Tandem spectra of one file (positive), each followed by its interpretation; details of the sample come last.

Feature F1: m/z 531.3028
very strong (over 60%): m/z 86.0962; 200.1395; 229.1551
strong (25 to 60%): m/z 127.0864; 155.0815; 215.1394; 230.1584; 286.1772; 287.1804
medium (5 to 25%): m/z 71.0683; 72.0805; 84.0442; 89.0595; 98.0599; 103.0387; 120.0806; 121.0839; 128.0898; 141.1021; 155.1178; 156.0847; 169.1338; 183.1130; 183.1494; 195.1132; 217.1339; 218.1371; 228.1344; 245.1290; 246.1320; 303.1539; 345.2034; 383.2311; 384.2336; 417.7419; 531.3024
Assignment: Fragments with one fitting formula: 169.1338 C9H17N2O+, 155.1178 C8H15N2O+, 155.0815 C7H11N2O2+, 141.1021 C7H13N2O+, 120.0806 C8H10N+, 103.0387 C4H7O3+, 89.0595 C4H9O2+, 86.0962 C5H12N+, 84.0442 C4H6NO+, 72.0805 C4H10N+. Often a marker: 120.0806 (phenylalanine immonium), 86.0962 (leucine or isoleucine immonium); isomers are possible. Ranked ion formulas (unconfirmed): C24H43N4O9+ (87% of fragment height). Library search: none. Observed at 4.5 min.

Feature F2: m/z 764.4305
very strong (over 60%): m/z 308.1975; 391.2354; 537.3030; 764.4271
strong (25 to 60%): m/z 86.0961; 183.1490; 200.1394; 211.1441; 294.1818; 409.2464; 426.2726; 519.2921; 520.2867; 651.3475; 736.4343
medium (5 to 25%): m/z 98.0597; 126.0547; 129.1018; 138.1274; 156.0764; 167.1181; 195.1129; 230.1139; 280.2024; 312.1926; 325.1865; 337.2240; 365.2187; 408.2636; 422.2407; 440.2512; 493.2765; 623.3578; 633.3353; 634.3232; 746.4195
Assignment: Losses from the precursor: H2O to 746.4195, CO to 736.4343. Fragments with one fitting formula: 167.1181 C9H15N2O+, 156.0764 C6H10N3O2+, 138.1274 C9H16N+, 86.0961 C5H12N+. Often a marker: 86.0961 (leucine or isoleucine immonium); isomers are possible. No confident formula. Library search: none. Observed at 4.5 min.

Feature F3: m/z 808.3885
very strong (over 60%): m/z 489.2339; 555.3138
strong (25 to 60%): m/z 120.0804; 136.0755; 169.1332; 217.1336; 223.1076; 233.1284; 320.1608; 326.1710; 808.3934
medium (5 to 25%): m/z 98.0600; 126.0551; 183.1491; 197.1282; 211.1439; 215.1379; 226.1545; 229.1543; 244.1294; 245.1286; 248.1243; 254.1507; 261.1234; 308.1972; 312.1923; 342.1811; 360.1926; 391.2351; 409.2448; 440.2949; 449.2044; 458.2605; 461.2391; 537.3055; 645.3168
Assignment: Fragments with one fitting formula: 126.0551 C6H8NO2+, 120.0804 C8H10N+, 98.0600 C5H8NO+. Often a marker: 120.0804 (phenylalanine immonium); isomers are possible. No confident formula. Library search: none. Observed at 4.5 min.

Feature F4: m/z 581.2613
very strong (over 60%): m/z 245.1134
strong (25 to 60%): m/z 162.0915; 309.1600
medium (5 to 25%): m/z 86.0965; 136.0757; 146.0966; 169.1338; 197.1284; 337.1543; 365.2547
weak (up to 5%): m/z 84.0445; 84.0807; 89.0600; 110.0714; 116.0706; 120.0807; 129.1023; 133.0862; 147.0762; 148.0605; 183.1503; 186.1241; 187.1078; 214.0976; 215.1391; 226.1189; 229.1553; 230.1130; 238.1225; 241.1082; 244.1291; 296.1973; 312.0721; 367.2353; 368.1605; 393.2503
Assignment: Fragments with one fitting formula: 169.1338 C9H17N2O+, 146.0966 C10H12N+, 136.0757 C8H10NO+, 86.0965 C5H12N+. No confident formula. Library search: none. Observed at 4.5 min.

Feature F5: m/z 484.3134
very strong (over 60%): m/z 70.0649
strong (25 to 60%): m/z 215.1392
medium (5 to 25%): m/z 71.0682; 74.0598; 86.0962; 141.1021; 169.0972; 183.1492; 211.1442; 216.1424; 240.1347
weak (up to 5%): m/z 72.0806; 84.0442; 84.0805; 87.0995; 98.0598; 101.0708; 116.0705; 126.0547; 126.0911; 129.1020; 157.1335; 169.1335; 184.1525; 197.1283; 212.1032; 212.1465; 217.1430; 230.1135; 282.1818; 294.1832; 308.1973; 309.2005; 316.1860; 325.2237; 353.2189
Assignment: Best ion formula, uncertain: C23H42N5O6+. Confidence 0.84. Observed at 4.5 min.
Peak formulas, by exact mass: 70.0649 C4H8N+ | 74.0598 C3H8NO+ | 84.0442 C4H6NO+ | 86.0962 C5H12N+ | 98.0598 C5H8NO+ | 141.1021 C7H13N2O+ | 169.0972 C8H13N2O2+ | 183.1492 C10H19N2O+ | 211.1442 C11H19N2O2+ | 215.1392 C10H19N2O3+ | 240.1347 C11H18N3O3+

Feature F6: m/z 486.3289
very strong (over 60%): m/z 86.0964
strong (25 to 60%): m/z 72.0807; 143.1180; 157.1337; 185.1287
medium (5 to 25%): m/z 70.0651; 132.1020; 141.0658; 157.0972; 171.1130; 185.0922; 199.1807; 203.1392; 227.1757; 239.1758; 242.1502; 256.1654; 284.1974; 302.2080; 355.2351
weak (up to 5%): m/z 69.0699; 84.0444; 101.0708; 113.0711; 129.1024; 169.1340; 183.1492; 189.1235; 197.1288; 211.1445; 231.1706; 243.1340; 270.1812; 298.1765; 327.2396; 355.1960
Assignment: C23H44N5O6+; most likely C23H43N5O6 as [M+H]+. No structure assigned. Confidence 0.78. Observed at 4.5 min.
Peak formulas, by exact mass: 69.0699 C5H9+ | 70.0651 C4H8N+ | 72.0807 C4H10N+ | 86.0964 C5H12N+ | 132.1020 C6H14NO2+ | 141.0658 C6H9N2O2+ | 143.1180 C7H15N2O+ | 157.0972 C7H13N2O2+ | 157.1337 C8H17N2O+ | 171.1130 C8H15N2O2+ | 185.0922 C8H13N2O3+ | 185.1287 C9H17N2O2+ | 189.1235 C8H17N2O3+ | 199.1807 C11H23N2O+ | 203.1392 C9H19N2O3+ | 211.1445 C11H19N2O2+ | 227.1757 C12H23N2O2+ | 239.1758 C13H23N2O2+ | 242.1502 C11H20N3O3+ | 243.1340 C11H19N2O4+ | 256.1654 C12H22N3O3+ | 284.1974 C14H26N3O3+ | 302.2080 C14H28N3O4+ (C9H16N2O2 lost) | 355.2351 C17H31N4O4+ (C6H13NO2 lost)

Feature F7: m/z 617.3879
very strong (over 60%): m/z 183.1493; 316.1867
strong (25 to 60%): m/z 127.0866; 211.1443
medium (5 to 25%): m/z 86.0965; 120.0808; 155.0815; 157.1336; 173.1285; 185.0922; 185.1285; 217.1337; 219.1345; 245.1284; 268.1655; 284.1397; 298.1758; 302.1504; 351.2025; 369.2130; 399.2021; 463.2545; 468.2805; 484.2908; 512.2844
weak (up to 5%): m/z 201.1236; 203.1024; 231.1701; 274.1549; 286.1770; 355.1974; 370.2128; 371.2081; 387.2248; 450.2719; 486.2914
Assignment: C28H53N6O9+; most likely C28H52N6O9 as [M+H]+. No structure assigned. Class: Fatty Acyls. A better scan would help confirm this. Confidence 0.84. Observed at 4.5 min.
Peak formulas, by exact mass: 86.0965 C5H12N+ | 120.0808 C8H10N+ | 127.0866 C6H11N2O+ | 155.0815 C7H11N2O2+ | 157.1336 C8H17N2O+ | 173.1285 C8H17N2O2+ | 183.1493 C10H19N2O+ | 185.0922 C8H13N2O3+ | 185.1285 C9H17N2O2+ | 201.1236 C9H17N2O3+ | 211.1443 C11H19N2O2+ | 217.1337 C13H17N2O+ | 231.1701 C11H23N2O3+ | 245.1284 C14H17N2O2+ | 268.1655 C13H22N3O3+ | 284.1397 C16H18N3O2+ | 298.1758 C14H24N3O4+ | 302.1504 C16H20N3O3+ | 316.1867 C14H26N3O5+ | 371.2081 C19H31O7+ | 399.2021 C20H31O8+ | 468.2805 C22H38N5O6+ (C6H15NO3 lost)

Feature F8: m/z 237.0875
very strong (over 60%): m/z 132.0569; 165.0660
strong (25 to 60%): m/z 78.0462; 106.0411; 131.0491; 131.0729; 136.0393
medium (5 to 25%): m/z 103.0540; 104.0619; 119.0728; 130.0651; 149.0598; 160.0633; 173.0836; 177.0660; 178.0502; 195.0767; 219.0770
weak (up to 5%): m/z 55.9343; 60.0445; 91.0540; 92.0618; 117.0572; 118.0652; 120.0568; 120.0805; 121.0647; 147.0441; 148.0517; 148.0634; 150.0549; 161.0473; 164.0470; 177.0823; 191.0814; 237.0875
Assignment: Tentatively N-[(2S)-1-(4-nitrophenyl)-3-oxopropan-2-yl]acetamide, CC(=O)NC(C=O)Cc1ccc([N+](=O)[O-])cc1 (C11H12N2O4, [M+H]+). Class: Benzene and substituted derivatives. Confidence 0.63. Observed at 4.5 min.
Candidates, with the chance of each: N-[(2S)-1-(4-nitrophenyl)-3-oxopropan-2-yl]acetamide, CC(=O)NC(C=O)Cc1ccc([N+](=O)[O-])cc1 as [M+H]+ 0.63 | Corynecin I, CC(=O)NC(CO)C(O)c1ccc([N+](=O)[O-])cc1 as [M+H-H2O]+ 0.14 | not listed 0.23
Peak formulas, by exact mass: 78.0462 C6H6+• | 91.0540 C7H7+ (C4H6N2O4 lost) | 103.0540 C8H7+ (C3H6N2O4 lost) | 104.0619 C8H8+• | 106.0411 C7H6O+• | 119.0728 C8H9N+• | 120.0805 C8H10N+ (C3H3NO4 lost) | 130.0651 C9H8N+ (C2H5NO4 lost) | 131.0491 C9H7O+ (C2H6N2O3 lost) | 131.0729 C9H9N+• | 132.0569 C9H8O+• | 136.0393 C7H6NO2+ (C4H7NO2 lost) | 149.0598 C9H9O2+ (C2H4N2O2 lost) | 165.0660 C8H9N2O2+ (C3H4O2 lost) | 177.0660 C9H9N2O2+ (C2H4O2 lost) | 178.0502 C9H8NO3+ (C2H5NO lost) | 195.0767 C9H11N2O3+ (C2H2O lost) | 219.0770 C11H11N2O3+ (H2O lost) | 237.0875 precursor

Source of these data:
Species: Escherichia coli
MS platform: Orbitrap ID-X
Study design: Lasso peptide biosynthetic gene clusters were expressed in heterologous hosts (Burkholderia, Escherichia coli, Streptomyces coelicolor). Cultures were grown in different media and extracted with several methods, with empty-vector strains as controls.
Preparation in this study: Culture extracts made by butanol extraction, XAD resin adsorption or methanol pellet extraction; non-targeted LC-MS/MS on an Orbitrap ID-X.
Sample: extract: XAD resin; method: Orbitrap ID-X LC-MS/MS
Dataset: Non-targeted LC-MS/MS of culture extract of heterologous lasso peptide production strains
